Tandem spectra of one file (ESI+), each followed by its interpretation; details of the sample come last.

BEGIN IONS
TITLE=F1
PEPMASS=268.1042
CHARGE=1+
136.062 100 C5H6N5+ protonated adenine
137.046 38 C5H5N4O+
137.065 6
268.104 15 precursor
END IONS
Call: Likely Adenosine, Nc1ncnc2c1ncn2C1OC(CO)C(O)C1O (C10H13N5O4, [M+H]+). Class: Purine nucleosides. Confidence 0.70. Observed at 0.4 min.
Candidates for C10H13N5O4 [M+H]+, with the chance of each: Adenosine, Nc1ncnc2c1ncn2C1OC(CO)C(O)C1O, p=0.70 | not listed, p=0.30

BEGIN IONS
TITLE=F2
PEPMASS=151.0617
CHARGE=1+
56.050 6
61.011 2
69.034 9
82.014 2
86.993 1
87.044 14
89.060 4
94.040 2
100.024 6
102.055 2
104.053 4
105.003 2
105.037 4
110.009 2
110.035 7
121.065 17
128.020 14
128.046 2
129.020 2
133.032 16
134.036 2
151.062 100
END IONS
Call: Ion formula C5H12NO2S+; adduct and structure open. Class: Carboxylic acids and derivatives. The selected precursor is its M+1 isotope peak. Confidence 0.95. Observed at 0.4 min.

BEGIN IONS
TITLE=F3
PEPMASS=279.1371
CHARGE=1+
56.050 11 C3H6N+
70.065 14 C4H8N+
72.081 11 C4H10N+
74.024 20 C2H4NO2+
75.027 12 C3H7S+
81.034 7 C5H5O+
84.045 8 C4H6NO+
84.081 23 C5H10N+
86.097 74 C5H12N+
130.050 24 C5H8NO3+
130.087 19 C6H12NO2+
132.102 13 C6H14NO2+
149.023 9 C8H5O3+
152.071 8 C8H10NO2+
163.062 9
166.053 100 C5H12NO3S+
167.057 7
180.102 6 C10H14NO2+ (CH9NO2S lost)
215.139 26 C10H19N2O3+ (CH4OS lost)
244.118 10
262.129 14
279.137 34 precursor
END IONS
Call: Likely formula C11H22N2O4S ([M+H]+, ion C11H23N2O4S+). Class: Carboxylic acids and derivatives. Confidence 0.75. Observed at 0.4 min.

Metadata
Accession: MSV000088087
